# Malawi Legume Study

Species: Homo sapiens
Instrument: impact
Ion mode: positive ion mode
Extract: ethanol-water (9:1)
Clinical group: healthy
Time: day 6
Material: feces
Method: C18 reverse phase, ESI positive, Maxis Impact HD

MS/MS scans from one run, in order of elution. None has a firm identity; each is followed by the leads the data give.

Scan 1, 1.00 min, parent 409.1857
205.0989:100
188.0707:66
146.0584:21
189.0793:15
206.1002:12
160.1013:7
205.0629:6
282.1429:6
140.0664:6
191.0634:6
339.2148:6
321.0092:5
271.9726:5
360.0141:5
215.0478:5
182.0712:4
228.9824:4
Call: Ion formula probably C22H25N4O4+. This scan alone may not settle the call.

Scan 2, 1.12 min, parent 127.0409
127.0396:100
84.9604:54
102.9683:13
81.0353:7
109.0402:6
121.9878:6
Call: Reads as inorganic or metal-containing ion. This scan alone may not settle the call. (p = 0.78)

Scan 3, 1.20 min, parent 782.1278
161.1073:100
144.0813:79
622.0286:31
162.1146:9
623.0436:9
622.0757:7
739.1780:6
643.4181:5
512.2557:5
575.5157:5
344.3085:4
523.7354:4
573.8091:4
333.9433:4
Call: By mass alone: 161.1073 C10H13N2+, 144.0813 C10H10N+.

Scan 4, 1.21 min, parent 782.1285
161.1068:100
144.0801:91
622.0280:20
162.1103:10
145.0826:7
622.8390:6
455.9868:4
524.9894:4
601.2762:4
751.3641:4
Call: By mass alone: 161.1068 C10H13N2+, 144.0801 C10H10N+.

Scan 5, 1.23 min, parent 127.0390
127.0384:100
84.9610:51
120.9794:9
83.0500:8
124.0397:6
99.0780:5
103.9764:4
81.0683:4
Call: Ion formula probably C6H7O3+. This scan alone may not settle the call.

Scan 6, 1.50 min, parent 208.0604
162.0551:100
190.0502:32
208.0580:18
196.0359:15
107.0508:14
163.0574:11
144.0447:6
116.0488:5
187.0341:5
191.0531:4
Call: Likely formula C10H9NO4 ([M+H]+, ion C10H10NO4+). This scan alone may not settle the call. (p = 0.74).
Annotated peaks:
- 116.0488 = C8H6N+ (loss of C2H4O4)
- 144.0447 = C9H6NO+ (loss of CH2O2 + H2O)
- 162.0551 = C9H8NO2+ (loss of CH2O2)
- 190.0502 = C10H8NO3+ (loss of H2O)

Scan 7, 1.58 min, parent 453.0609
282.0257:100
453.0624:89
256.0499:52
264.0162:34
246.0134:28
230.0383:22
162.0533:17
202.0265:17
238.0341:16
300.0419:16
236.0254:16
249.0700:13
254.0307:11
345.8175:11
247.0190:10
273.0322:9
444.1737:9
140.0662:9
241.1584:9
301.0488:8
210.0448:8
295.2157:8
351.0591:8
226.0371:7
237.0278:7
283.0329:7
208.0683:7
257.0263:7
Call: Formula candidates: C18H17N2O10S+, score 0.46.

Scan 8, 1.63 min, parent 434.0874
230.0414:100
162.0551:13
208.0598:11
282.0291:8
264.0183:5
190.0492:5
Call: Formula candidates: C15H20N3O10S+, score 0.76. The first would be C15H19N3O10S as [M+H]+. Assuming C15H20N3O10S+: assigned ions: 282.0291 C8H12NO8S+, 264.0183 C8H10NO7S+, 230.0414 C7H8N3O6+, 208.0598 C10H10NO4+, 190.0492 C10H8NO3+, 162.0551 C9H8NO2+.

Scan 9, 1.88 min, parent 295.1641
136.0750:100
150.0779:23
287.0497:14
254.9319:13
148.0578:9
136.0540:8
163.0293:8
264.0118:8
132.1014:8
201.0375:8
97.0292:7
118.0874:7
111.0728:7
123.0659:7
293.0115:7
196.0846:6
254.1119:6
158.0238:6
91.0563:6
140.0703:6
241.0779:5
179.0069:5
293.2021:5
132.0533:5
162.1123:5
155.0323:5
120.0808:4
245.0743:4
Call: Likely formula C15H22N2O4 ([M+H]+, ion C15H23N2O4+). Likely class: Carboxylic acids and derivatives. This scan alone may not settle the call. (p = 0.87).
Annotated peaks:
- 97.0292 = C5H5O2+
- 120.0808 = C8H10N+
- 123.0659 = C4H11O4+
- 132.1014 = C6H14NO2+
- 136.0750 = C8H10NO+
- 140.0703 = C7H10NO2+
- 150.0779 = C8H10N2O+•
- 162.1123 = C7H16NO3+

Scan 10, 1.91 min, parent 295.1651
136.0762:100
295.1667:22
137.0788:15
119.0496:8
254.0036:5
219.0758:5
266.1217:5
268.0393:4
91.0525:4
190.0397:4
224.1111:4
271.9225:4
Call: Likely formula C15H22N2O4 ([M+H]+, ion C15H23N2O4+). This scan alone may not settle the call. (p = 0.92).
Annotated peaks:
- 119.0496 = C8H7O+
- 136.0762 = C8H10NO+
- 295.1667 = precursor

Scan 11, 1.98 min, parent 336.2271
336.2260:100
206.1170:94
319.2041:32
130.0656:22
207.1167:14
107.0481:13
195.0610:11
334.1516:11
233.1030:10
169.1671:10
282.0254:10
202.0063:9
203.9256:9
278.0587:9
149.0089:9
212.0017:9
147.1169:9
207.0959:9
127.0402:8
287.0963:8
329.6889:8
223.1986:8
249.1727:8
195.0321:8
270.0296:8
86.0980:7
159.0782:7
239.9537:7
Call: By mass alone: 147.1169 C11H15+, 130.0656 C9H8N+. Often a marker: 130.0656 (indole methylene); isomers are possible.

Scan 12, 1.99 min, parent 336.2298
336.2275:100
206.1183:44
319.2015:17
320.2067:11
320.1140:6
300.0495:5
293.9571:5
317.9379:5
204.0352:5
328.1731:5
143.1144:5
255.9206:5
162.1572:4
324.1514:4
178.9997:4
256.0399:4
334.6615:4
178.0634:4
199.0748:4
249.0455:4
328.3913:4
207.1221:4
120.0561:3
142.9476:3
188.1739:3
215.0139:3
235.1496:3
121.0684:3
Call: Likely formula C18H29N3O3 ([M+H]+, ion C18H30N3O3+). This scan alone may not settle the call. (p = 0.77).
Annotated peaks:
- 120.0561 = C6H6N3+
- 206.1183 = C12H16NO2+
- 319.2015 = C18H27N2O3+ (loss of NH3)
- 336.2275 = precursor

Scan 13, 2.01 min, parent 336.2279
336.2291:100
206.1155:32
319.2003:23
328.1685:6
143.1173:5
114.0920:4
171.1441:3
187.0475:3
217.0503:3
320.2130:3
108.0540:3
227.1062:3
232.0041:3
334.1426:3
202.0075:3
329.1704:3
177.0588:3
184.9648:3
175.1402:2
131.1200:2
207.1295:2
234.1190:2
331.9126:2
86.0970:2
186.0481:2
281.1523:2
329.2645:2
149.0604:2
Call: Ion formula probably C18H30N3O3+. This scan alone may not settle the call.

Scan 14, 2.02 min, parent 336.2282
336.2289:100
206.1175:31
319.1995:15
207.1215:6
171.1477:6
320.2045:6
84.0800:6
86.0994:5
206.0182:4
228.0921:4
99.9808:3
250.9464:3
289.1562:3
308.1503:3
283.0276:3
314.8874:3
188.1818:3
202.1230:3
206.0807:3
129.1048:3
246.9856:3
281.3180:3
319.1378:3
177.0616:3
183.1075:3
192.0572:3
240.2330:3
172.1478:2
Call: Likely formula C18H29N3O3 ([M+H]+, ion C18H30N3O3+).

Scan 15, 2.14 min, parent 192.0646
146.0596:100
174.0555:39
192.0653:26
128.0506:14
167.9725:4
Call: Likely (2-oxo-2,3-dihydro-1H-indol-3-yl)acetic acid, O=C(O)CC1C(O)=Nc2ccccc21 (C10H9NO3, [M+H]+). Likely class: Indoles and derivatives. (p = 0.77).
Ranked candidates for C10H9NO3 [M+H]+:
- 77% (2-oxo-2,3-dihydro-1H-indol-3-yl)acetic acid, O=C(O)CC1C(O)=Nc2ccccc21
- 3% 4-hydroxy-1,2-dihydroquinoline-2-carboxylic acid, O=C(O)C1C=C(O)c2ccccc2N1
- 20% not listed
Annotated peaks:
- 146.0596 = C9H8NO+ (loss of CH2O2)
- 174.0555 = C10H8NO2+ (loss of H2O)
- 192.0653 = precursor

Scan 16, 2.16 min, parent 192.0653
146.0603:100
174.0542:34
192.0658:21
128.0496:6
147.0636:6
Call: Likely (2-oxo-2,3-dihydro-1H-indol-3-yl)acetic acid, O=C(O)CC1C(O)=Nc2ccccc21 (C10H9NO3, [M+H]+). (p = 0.78).
Ranked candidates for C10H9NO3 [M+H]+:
- 78% (2-oxo-2,3-dihydro-1H-indol-3-yl)acetic acid, O=C(O)CC1C(O)=Nc2ccccc21
- 3% 4-hydroxy-1,2-dihydroquinoline-2-carboxylic acid, O=C(O)C1C=C(O)c2ccccc2N1
- 19% not listed
Annotated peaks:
- 128.0496 = C9H6N+ (loss of CH2O2 + H2O)
- 146.0603 = C9H8NO+ (loss of CH2O2)
- 174.0542 = C10H8NO2+ (loss of H2O)
- 192.0658 = precursor

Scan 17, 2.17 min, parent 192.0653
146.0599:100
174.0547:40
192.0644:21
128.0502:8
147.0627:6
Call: Likely (2-oxo-2,3-dihydro-1H-indol-3-yl)acetic acid, O=C(O)CC1C(O)=Nc2ccccc21 (C10H9NO3, [M+H]+). (p = 0.78).
Ranked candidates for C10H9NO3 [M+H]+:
- 78% (2-oxo-2,3-dihydro-1H-indol-3-yl)acetic acid, O=C(O)CC1C(O)=Nc2ccccc21
- 3% 4-hydroxy-1,2-dihydroquinoline-2-carboxylic acid, O=C(O)C1C=C(O)c2ccccc2N1
- 19% not listed
Annotated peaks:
- 128.0502 = C9H6N+ (loss of CH2O2 + H2O)
- 146.0599 = C9H8NO+ (loss of CH2O2)
- 174.0547 = C10H8NO2+ (loss of H2O)
- 192.0644 = precursor

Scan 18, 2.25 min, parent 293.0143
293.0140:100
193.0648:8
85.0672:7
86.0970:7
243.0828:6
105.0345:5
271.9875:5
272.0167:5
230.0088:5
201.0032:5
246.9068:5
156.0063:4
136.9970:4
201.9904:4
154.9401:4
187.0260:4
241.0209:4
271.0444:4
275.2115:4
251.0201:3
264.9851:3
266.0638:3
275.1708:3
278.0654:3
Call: Ion formula probably C9H10N4NaO2S2+. This scan alone may not settle the call.

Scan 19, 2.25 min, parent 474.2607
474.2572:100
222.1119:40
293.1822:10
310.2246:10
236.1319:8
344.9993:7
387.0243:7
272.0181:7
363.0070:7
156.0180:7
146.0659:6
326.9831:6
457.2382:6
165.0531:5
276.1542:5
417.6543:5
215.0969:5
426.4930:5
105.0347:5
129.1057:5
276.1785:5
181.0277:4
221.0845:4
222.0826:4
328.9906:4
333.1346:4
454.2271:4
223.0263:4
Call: Ion formula probably C25H36N3O6+.
